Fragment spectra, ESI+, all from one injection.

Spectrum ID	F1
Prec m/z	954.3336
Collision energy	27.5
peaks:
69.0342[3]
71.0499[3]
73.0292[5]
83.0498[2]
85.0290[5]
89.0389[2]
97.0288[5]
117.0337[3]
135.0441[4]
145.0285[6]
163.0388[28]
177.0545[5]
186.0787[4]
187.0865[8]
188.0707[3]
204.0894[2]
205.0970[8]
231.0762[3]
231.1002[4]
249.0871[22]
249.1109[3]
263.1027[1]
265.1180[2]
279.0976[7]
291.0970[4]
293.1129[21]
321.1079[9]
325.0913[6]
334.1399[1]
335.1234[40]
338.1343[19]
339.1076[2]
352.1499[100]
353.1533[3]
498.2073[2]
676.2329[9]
Low-mass fragments fit 97.0288 C5H5O2+, 85.0290 C4H5O2+. Formula: undetermined. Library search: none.

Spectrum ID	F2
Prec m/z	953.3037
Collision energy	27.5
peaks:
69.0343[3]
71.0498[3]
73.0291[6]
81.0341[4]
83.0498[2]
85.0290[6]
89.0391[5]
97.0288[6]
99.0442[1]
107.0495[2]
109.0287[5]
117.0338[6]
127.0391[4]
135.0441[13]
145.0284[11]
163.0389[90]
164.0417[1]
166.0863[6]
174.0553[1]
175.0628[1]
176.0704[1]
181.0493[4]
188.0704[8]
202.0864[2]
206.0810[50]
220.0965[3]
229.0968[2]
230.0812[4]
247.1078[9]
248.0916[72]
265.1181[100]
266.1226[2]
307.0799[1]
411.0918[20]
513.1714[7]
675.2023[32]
Low-mass fragments fit 109.0287 C6H5O2+, 97.0288 C5H5O2+, 85.0290 C4H5O2+. Formula: undetermined. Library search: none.

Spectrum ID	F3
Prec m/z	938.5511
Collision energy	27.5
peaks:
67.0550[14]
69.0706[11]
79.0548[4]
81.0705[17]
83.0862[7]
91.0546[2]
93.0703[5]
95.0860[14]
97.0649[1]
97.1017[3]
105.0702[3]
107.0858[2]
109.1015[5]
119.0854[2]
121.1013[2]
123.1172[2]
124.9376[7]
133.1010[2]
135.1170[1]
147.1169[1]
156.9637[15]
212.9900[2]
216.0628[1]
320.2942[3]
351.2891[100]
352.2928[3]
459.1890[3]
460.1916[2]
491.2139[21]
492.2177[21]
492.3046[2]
Low-mass fragments fit 95.0860 C7H11+, 83.0862 C6H11+, 81.0705 C6H9+. Formula: undetermined. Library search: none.

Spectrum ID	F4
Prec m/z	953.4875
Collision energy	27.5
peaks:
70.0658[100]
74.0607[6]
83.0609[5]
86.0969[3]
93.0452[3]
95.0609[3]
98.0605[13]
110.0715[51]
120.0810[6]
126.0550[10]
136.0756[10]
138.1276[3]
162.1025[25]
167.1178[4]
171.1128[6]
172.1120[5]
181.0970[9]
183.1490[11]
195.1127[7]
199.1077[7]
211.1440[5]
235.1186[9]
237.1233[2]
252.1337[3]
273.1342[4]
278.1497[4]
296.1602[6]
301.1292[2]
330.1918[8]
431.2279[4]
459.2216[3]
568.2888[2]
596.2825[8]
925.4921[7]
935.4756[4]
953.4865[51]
Ion formula probably C49H65N10O10+.
Annotated peaks: m/z 953.4865 precursor; m/z 925.4921 C48H65N10O9+; m/z 596.2825 C29H38N7O7+; m/z 330.1918 C16H28NO6+; m/z 296.1602 C14H22N3O4+; m/z 211.1440 C11H19N2O2+; m/z 199.1077 C9H15N2O3+; m/z 195.1127 C10H15N2O2+; m/z 183.1490 C10H19N2O+; m/z 181.0970 C9H13N2O2+; m/z 172.1120 C12H14N+; m/z 171.1128 C8H15N2O2+; m/z 162.1025 C9H12N3+; m/z 136.0756 C8H10NO+; m/z 126.0550 C6H8NO2+; m/z 120.0810 C8H10N+; m/z 110.0715 C5H8N3+; m/z 98.0605 C5H8NO+; m/z 83.0609 C4H7N2+; m/z 74.0607 C3H8NO+; m/z 70.0658 C4H8N+

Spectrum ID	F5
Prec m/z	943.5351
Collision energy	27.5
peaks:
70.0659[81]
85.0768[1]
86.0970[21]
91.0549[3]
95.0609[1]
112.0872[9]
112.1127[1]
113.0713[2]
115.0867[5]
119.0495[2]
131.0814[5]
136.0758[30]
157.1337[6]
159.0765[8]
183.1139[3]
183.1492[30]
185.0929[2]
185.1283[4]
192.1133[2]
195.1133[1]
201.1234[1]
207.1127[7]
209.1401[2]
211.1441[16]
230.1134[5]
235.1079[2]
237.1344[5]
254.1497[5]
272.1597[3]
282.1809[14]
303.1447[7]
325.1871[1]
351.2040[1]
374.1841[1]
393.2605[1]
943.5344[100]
Low-mass fragments fit 159.0765 C6H11N2O3+, 157.1337 C8H17N2O+, 136.0758 C8H10NO+, 131.0814 C5H11N2O2+, 115.0867 C5H11N2O+, 112.0872 C5H10N3+, 86.0970 C5H12N+. Formula: undetermined. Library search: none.

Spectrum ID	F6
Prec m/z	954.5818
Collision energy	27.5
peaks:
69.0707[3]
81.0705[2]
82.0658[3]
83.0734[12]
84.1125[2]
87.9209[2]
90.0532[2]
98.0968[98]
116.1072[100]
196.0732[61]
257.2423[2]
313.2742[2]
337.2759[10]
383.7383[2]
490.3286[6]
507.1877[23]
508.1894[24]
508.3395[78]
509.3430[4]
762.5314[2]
Low-mass fragments fit 116.1072 C6H14NO+, 98.0968 C6H12N+. Formula: undetermined. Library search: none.

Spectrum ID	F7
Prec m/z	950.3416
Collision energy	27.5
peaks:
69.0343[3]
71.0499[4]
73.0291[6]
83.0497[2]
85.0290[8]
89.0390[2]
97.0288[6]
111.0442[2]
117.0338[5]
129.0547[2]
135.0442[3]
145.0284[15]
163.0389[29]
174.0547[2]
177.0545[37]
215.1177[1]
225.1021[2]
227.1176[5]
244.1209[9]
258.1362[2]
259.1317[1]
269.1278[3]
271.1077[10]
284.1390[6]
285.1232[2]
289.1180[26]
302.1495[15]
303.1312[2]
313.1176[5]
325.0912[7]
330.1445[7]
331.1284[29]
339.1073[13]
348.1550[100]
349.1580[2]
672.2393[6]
Low-mass fragments fit 97.0288 C5H5O2+, 85.0290 C4H5O2+. Formula: undetermined. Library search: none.

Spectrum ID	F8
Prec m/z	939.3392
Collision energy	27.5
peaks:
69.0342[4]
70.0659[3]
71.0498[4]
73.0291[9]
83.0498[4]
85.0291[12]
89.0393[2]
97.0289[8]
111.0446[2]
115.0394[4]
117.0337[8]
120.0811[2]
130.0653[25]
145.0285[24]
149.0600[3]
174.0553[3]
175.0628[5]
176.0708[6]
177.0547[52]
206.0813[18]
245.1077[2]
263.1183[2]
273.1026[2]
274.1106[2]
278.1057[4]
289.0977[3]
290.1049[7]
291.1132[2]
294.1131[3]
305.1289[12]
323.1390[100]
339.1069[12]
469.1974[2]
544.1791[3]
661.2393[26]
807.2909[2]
Low-mass fragments fit 130.0653 C9H8N+, 97.0289 C5H5O2+. Formula: undetermined. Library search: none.

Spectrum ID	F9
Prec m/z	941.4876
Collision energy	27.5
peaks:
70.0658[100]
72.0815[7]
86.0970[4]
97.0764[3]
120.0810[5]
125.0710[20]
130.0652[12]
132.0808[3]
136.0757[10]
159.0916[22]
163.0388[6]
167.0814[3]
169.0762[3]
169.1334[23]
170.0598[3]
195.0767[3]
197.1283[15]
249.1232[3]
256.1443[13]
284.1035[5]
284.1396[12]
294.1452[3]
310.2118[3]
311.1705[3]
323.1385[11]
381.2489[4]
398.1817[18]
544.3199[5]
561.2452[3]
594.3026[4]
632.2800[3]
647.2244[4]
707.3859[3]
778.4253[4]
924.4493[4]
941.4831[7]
Ion formula probably C48H65N10O10+. Class: Carboxylic acids and derivatives.
Annotated peaks: m/z 941.4831 precursor; m/z 778.4253 C39H56N9O8+; m/z 284.1396 C16H18N3O2+; m/z 284.1035 C15H14N3O3+; m/z 256.1443 C15H18N3O+; m/z 197.1283 C10H17N2O2+; m/z 169.1334 C9H17N2O+; m/z 163.0388 C9H7O3+; m/z 159.0916 C10H11N2+; m/z 136.0757 C8H10NO+; m/z 130.0652 C9H8N+; m/z 125.0710 C6H9N2O+; m/z 120.0810 C8H10N+; m/z 86.0970 C5H12N+; m/z 72.0815 C4H10N+; m/z 70.0658 C4H8N+

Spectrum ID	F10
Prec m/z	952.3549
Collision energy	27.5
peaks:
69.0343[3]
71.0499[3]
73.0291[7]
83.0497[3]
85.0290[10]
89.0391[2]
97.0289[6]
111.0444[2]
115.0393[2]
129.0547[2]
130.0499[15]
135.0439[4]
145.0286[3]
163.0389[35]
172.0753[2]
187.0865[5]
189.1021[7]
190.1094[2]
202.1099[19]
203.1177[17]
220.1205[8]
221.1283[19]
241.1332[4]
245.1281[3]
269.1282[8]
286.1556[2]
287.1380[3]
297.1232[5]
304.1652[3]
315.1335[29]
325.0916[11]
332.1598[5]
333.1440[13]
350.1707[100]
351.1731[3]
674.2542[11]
Low-mass fragments fit 130.0499 C5H8NO3+, 97.0289 C5H5O2+, 85.0290 C4H5O2+. Formula: undetermined. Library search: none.

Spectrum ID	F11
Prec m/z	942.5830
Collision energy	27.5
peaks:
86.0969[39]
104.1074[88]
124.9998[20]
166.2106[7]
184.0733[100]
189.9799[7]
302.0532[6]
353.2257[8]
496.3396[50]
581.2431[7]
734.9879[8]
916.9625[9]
Low-mass fragments fit 104.1074 C5H14NO+, 86.0969 C5H12N+. Formula: undetermined. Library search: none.

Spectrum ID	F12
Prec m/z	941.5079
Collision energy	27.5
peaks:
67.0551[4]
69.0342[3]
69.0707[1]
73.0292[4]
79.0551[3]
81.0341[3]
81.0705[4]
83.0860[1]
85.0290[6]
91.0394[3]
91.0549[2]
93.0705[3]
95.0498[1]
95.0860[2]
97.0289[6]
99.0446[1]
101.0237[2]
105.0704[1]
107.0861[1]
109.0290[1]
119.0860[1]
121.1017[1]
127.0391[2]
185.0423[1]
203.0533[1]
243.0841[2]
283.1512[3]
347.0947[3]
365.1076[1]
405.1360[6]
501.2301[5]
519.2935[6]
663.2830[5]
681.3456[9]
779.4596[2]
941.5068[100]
C46H78NaO18+; most likely C46H78O18 as [M+Na]+. No structure assigned.
Annotated peaks: m/z 941.5068 precursor; m/z 779.4596 C42H67O13+; m/z 681.3456 C33H54NaO13+; m/z 663.2830 C28H48NaO16+; m/z 519.2935 C27H44NaO8+; m/z 501.2301 C22H38NaO11+; m/z 405.1360 C15H26NaO11+; m/z 365.1076 C14H21O11+; m/z 347.0947 C12H20NaO10+; m/z 283.1512 C13H24NaO5+; m/z 243.0841 C9H16NaO6+; m/z 203.0533 C6H12NaO6+; m/z 185.0423 C6H10NaO5+; m/z 127.0391 C6H7O3+; m/z 121.1017 C9H13+; m/z 119.0860 C9H11+; m/z 109.0290 C6H5O2+; m/z 107.0861 C8H11+; m/z 105.0704 C8H9+; m/z 101.0237 C4H5O3+; m/z 99.0446 C5H7O2+; m/z 97.0289 C5H5O2+; m/z 95.0860 C7H11+; m/z 95.0498 C6H7O+; m/z 93.0705 C7H9+; m/z 91.0549 C7H7+; m/z 91.0394 C3H7O3+; m/z 85.0290 C4H5O2+; m/z 83.0860 C6H11+; m/z 81.0705 C6H9+; m/z 81.0341 C5H5O+; m/z 79.0551 C6H7+; m/z 73.0292 C3H5O2+; m/z 69.0707 C5H9+; m/z 69.0342 C4H5O+; m/z 67.0551 C5H7+

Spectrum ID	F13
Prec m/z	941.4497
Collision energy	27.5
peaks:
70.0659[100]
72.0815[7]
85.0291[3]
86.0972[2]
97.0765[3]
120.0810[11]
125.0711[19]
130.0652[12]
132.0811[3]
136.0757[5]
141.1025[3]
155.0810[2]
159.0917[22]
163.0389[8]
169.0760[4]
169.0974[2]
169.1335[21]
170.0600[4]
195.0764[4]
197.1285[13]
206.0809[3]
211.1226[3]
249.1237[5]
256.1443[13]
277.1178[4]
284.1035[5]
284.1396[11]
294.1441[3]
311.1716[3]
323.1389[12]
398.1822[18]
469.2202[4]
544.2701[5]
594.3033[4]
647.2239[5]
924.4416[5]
Low-mass fragments fit 169.1335 C9H17N2O+, 159.0917 C10H11N2+, 136.0757 C8H10NO+, 130.0652 C9H8N+, 125.0711 C6H9N2O+, 120.0810 C8H10N+. Formula: undetermined. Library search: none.

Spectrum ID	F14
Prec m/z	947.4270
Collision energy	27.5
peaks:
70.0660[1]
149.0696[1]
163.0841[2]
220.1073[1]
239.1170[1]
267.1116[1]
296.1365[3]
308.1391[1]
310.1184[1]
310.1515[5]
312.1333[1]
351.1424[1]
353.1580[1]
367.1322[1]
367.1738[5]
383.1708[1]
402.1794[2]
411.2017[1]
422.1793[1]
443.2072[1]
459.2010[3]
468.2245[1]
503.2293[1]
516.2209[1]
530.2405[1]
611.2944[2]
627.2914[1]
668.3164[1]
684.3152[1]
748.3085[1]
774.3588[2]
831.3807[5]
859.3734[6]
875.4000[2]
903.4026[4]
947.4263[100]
Ion formula probably C48H60N8NaO11+.
Annotated peaks: m/z 947.4263 precursor; m/z 875.4000 C48H55N6O10+; m/z 859.3734 C44H52N8NaO9+; m/z 831.3807 C43H52N8NaO8+; m/z 402.1794 C22H25N3NaO3+; m/z 310.1515 C13H20N5O4+; m/z 310.1184 C17H16N3O3+; m/z 308.1391 C18H18N3O2+; m/z 267.1116 C14H16N2NaO2+; m/z 239.1170 C13H13N5+•; m/z 163.0841 C7H12N2NaO+; m/z 70.0660 C4H8N+

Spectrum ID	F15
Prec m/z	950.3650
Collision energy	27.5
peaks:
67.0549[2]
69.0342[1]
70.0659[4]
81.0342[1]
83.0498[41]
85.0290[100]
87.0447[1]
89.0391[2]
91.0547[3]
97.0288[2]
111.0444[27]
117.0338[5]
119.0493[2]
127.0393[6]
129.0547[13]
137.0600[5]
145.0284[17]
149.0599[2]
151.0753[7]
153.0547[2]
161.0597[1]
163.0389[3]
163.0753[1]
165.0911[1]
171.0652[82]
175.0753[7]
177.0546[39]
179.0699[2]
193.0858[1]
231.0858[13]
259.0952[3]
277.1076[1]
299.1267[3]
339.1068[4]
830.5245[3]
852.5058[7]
Low-mass fragments fit 137.0600 C8H9O2+, 129.0547 C6H9O3+, 127.0393 C6H7O3+, 111.0444 C6H7O2+, 85.0290 C4H5O2+, 83.0498 C5H7O+. Formula: undetermined. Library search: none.

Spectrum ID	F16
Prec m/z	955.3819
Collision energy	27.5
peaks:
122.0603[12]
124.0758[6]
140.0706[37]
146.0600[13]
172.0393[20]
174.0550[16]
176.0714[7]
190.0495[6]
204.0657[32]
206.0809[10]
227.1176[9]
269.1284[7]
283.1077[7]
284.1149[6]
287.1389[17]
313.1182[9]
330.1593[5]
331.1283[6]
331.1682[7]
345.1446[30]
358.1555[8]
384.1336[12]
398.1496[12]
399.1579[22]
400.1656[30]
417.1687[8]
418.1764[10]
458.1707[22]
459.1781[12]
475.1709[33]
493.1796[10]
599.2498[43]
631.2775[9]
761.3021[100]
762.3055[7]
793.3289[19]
Losses from the precursor: C6H10O5 to 793.3289. Low-mass fragments fit 140.0706 C7H10NO2+, 124.0758 C7H10NO+, 122.0603 C7H8NO+. Formula: undetermined. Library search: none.

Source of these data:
Study organism: Leonurus japonicus
MS platform: Q Exactive
Study: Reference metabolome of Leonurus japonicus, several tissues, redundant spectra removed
